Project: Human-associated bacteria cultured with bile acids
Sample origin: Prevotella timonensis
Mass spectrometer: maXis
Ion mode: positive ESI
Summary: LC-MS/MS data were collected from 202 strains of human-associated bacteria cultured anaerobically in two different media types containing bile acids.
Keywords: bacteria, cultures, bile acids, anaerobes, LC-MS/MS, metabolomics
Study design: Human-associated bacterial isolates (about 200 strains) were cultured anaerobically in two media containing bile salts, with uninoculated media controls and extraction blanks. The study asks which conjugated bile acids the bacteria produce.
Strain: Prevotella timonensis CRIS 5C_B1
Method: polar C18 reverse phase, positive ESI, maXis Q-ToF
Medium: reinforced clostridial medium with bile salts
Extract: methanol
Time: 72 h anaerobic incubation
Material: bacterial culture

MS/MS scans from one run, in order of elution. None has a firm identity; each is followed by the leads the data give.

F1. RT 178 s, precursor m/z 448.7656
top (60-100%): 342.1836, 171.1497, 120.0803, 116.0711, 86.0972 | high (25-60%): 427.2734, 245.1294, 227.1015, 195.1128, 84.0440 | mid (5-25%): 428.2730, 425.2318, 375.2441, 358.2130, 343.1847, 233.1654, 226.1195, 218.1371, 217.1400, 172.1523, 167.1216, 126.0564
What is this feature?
By mass alone: 171.1497 C9H19N2O+, 120.0803 C8H10N+, 116.0711 C5H10NO2+, 86.0972 C5H12N+, 84.0440 C4H6NO+. Commonly read as 120.0803 (phenylalanine immonium), 86.0972 (leucine or isoleucine immonium), 84.0440 (glutamate or glutamine fragment), though other structures fit.

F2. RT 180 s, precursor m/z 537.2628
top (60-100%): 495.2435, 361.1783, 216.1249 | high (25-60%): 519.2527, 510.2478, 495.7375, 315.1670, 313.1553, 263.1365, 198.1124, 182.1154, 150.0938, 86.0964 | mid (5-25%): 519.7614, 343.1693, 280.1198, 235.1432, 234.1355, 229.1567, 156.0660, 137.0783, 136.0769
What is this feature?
Mass differences fit H2O to 519.2527. By mass alone: 156.0660 C7H10NO3+, 86.0964 C5H12N+. Commonly read as 86.0964 (leucine or isoleucine immonium), though other structures fit.

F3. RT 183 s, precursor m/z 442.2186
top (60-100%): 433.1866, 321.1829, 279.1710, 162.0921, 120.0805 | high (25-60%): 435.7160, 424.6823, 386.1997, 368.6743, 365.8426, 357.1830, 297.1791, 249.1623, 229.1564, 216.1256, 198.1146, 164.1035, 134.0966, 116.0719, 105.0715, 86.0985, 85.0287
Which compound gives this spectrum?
By mass alone: 134.0966 C9H12N+, 120.0805 C8H10N+, 85.0287 C4H5O2+. Commonly read as 120.0805 (phenylalanine immonium), though other structures fit.

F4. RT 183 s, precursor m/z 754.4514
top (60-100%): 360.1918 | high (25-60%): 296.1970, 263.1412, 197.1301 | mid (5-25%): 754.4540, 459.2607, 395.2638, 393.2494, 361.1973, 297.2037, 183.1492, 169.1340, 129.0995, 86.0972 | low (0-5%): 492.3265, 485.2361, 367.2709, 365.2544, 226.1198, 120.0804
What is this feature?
C39H60N7O8+; most likely C39H59N7O8 as [M+H]+. No structure assigned. Likely class: Polypeptides. Estimated probability 0.86.
Peak formulas, by exact mass: 86.0972 C5H12N+; 120.0804 C8H10N+; 169.1340 C9H17N2O+; 183.1492 C10H19N2O+; 263.1412 C17H17N3+•; 296.1970 C15H26N3O3+; 459.2607 C24H35N4O5+; 485.2361 C20H33N6O8+; 754.4540 precursor
Chance of each structure for C39H59N7O8 [M+H]+: CC(C)C(N)C(=O)N1CCCC1C(=O)NC(C(=O)NC(C(=O)N1CCCC1C(=O)N1CCCC1C(=O)NC(Cc1ccccc1)C(=O)O)C(C)C)C(C)C (in silico): 0.12; none of these: 0.88

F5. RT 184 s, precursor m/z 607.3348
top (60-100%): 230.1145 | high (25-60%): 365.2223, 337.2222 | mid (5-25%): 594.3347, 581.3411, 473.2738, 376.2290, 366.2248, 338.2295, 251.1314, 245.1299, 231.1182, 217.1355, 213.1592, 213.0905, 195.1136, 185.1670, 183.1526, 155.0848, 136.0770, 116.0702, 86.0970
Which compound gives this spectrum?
By mass alone: 155.0848 C12H11+, 116.0702 C5H10NO2+, 86.0970 C5H12N+.

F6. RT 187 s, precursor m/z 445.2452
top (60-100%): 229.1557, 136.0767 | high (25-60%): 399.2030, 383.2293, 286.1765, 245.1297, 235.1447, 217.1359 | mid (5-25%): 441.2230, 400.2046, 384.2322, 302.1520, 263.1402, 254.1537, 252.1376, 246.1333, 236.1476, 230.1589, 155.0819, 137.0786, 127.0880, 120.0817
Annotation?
Mass differences fit C2H6O to 399.2030. By mass alone: 120.0817 C8H10N+.

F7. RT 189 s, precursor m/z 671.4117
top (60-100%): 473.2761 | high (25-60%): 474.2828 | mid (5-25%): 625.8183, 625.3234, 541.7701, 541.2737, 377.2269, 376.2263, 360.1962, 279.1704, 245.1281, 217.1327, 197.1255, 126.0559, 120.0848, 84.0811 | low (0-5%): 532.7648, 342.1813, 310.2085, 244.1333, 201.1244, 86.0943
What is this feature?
Tentatively CC(C)CC(NC(=O)C(Cc1ccccc1)NC(=O)C1CCCN1C(=O)C1CCCN1C(=O)C(NC(=O)C(N)C(C)C)C(C)C)C(=O)O or a related isomer (C35H54N6O7, [M+H]+). Likely class: Polypeptides. Estimated probability 0.54.
Peak formulas, by exact mass: 84.0811 C5H10N+; 126.0559 C6H8NO2+; 197.1255 C5H17N4O4+; 201.1244 C9H17N2O3+; 217.1327 C13H17N2O+; 244.1333 C15H18NO2+; 245.1281 C14H17N2O2+; 279.1704 C15H23N2O3+; 310.2085 C11H28N5O5+; 342.1813 C19H24N3O3+; 360.1962 C24H26NO2+; 376.2263 C25H30NO2+; 473.2761 C25H37N4O5+; 474.2828 C27H40NO6+; 541.2737 C27H37N6O6+
Chance of each structure for C35H54N6O7 [M+H]+: CC(C)CC(NC(=O)C(Cc1ccccc1)NC(=O)C1CCCN1C(=O)C1CCCN1C(=O)C(NC(=O)C(N)C(C)C)C(C)C)C(=O)O: 0.54; CCC(C)C(NC(=O)C(Cc1ccccc1)NC(=O)C1CCCN1C(=O)C1CCCN1C(=O)C(NC(=O)C(N)C(C)C)C(C)C)C(=O)O (in silico): 0.05; none of these: 0.41

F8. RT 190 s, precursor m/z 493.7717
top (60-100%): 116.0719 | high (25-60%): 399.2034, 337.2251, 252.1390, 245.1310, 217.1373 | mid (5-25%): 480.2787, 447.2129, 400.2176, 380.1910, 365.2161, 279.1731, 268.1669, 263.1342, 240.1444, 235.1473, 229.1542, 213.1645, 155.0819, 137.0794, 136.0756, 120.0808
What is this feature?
By mass alone: 120.0808 C8H10N+. Commonly read as 120.0808 (phenylalanine immonium), though other structures fit.

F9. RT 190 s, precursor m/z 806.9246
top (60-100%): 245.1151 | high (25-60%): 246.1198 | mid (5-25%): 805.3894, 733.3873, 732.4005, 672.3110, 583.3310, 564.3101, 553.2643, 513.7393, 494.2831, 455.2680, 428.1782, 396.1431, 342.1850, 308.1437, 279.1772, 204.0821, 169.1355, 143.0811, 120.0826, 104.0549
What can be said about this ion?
By mass alone: 143.0811 C6H11N2O2+.

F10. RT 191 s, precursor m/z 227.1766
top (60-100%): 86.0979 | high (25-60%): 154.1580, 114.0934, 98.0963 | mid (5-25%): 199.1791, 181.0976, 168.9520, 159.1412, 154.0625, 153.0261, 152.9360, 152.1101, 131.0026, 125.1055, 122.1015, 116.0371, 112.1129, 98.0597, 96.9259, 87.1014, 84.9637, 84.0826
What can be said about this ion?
Best ion formula, uncertain: C12H23N2O2+.

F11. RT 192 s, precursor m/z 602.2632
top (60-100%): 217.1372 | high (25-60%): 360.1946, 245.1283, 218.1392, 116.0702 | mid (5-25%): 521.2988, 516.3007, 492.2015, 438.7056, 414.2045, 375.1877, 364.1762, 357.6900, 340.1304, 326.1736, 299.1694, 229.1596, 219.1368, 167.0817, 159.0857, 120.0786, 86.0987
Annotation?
C29H40N5O7S+; most likely C29H39N5O7S as [M+H]+. No structure assigned. A better scan would help confirm this. Estimated probability 0.88.
Peak formulas, by exact mass: 116.0702 C5H10NO2+; 167.0817 C8H11N2O2+; 217.1372 C10H21N2OS+; 229.1596 C16H21O+; 245.1283 C14H17N2O2+
Chance of each structure for C29H39N5O7S [M+H]+: CSCCC(NC(=O)C1CCC(=O)N1)C(=O)N1CCCC1C(=O)NC(Cc1ccccc1)C(=O)N1CCCC1C(=O)O (in silico): 0.18; none of these: 0.82

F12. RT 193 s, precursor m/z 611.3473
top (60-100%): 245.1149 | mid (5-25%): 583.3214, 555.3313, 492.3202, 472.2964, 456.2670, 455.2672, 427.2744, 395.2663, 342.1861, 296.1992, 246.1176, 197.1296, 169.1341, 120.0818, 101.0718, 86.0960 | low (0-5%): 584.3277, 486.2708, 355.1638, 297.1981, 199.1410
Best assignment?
By mass alone: 169.1341 C9H17N2O+, 101.0718 C4H9N2O+, 86.0960 C5H12N+.

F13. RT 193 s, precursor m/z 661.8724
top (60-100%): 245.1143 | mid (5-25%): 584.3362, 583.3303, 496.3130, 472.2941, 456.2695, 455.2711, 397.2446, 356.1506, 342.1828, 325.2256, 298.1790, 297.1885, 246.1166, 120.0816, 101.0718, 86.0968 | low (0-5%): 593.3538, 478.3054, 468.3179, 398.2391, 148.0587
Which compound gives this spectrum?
By mass alone: 120.0816 C8H10N+, 101.0718 C4H9N2O+, 86.0968 C5H12N+.

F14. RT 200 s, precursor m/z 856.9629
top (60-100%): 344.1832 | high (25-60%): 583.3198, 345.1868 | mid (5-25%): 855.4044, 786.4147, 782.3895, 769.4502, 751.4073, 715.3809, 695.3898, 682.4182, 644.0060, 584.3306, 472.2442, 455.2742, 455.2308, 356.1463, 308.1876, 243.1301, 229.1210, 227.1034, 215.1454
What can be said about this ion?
Not annotated.

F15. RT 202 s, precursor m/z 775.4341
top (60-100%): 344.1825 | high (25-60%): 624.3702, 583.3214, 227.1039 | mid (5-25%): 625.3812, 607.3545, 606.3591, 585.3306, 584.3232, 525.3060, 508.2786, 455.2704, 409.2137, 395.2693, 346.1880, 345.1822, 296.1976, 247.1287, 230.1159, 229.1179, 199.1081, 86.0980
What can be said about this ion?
Best ion formula, uncertain: C40H60N6NaO8+. This ion alone may not settle the call. Estimated probability 0.53.
Peak formulas, by exact mass: 230.1159 C12H17NNaO2+

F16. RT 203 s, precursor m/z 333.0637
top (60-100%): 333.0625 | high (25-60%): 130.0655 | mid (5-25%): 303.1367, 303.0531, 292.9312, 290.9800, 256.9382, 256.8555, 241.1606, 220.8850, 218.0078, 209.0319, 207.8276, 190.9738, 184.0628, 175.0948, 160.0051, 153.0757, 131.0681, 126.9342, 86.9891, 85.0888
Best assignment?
Best ion formula, uncertain: C12H14N4NaO4S+. This ion alone may not settle the call.

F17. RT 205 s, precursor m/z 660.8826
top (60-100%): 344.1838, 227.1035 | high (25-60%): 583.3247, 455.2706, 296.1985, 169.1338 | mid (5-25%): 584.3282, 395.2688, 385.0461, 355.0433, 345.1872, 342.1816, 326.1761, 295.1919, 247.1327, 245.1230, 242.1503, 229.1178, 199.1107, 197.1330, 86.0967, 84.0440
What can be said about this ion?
By mass alone: 169.1338 C9H17N2O+, 86.0967 C5H12N+, 84.0440 C4H6NO+. Commonly read as 86.0967 (leucine or isoleucine immonium), though other structures fit.

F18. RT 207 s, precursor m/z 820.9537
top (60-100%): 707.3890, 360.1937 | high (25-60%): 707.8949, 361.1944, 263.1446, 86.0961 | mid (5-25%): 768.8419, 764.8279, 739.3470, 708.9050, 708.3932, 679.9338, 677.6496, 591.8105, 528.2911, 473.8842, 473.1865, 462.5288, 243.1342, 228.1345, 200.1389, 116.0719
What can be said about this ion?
Mass differences fit C2H8NO4P to 679.9338. By mass alone: 86.0961 C5H12N+. Commonly read as 86.0961 (leucine or isoleucine immonium), though other structures fit.

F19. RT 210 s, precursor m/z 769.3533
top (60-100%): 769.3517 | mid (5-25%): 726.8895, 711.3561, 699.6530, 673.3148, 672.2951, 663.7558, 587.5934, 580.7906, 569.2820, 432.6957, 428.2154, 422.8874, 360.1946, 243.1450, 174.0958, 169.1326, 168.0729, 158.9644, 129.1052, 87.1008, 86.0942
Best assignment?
C39H50N6NaO9+; most likely C39H50N6O9 as [M+Na]+. No structure assigned. This ion alone may not settle the call. Estimated probability 0.86.
Peak formulas, by exact mass: 243.1450 C10H19N4O3+; 672.2951 C37H42N3O9+; 711.3561 C38H50N5NaO7+•; 769.3517 precursor

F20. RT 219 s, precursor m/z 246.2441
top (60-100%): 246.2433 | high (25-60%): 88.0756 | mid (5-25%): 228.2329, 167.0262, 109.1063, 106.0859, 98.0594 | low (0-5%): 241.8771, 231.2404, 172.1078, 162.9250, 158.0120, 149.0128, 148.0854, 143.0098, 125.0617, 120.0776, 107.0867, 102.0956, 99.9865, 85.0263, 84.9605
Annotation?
Best ion formula, uncertain: C14H32NO2+.

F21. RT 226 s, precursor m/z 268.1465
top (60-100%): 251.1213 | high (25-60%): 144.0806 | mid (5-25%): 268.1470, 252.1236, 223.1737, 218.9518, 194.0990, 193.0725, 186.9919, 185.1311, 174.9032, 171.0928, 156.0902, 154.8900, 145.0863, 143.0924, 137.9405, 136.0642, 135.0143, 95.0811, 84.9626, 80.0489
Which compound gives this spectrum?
Candidate ion formulas, none certain: C13H22N3OS+ 0.28. By mass alone: 80.0489 C5H6N+.

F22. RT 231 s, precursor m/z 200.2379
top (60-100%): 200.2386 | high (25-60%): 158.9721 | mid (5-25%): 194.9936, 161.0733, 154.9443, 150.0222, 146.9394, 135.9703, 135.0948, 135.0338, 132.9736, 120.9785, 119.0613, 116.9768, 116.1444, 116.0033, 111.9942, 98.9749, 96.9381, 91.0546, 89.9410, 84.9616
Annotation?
Composition C13H30N+; not identified further. A better scan would help confirm this. Much of the strong signal is not assigned to this ion.
